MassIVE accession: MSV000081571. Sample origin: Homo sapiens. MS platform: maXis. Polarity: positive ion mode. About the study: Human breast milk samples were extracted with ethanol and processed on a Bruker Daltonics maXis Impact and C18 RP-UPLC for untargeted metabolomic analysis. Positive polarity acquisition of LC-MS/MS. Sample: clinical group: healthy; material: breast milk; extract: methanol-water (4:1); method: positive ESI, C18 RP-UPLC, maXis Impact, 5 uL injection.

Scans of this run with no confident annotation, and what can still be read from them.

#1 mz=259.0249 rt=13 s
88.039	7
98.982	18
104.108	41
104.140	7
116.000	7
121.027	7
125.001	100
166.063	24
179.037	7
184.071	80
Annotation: Fragments with one fitting formula: 88.039 C3H6NO2+.

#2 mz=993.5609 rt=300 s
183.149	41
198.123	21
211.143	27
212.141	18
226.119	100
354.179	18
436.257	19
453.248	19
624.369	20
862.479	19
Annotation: No confident match or formula.

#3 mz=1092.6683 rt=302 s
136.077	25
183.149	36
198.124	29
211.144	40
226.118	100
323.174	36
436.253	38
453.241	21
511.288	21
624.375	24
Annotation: Unassigned.

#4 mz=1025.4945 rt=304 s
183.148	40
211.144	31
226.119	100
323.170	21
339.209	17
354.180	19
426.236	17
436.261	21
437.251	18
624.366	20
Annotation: Unassigned.

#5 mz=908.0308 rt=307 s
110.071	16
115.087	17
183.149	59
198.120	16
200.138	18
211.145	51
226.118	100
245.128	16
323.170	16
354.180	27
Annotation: Fragments with one fitting formula: 115.087 C5H11N2O+, 110.071 C5H8N3+. Possible markers: 110.071 (histidine immonium).
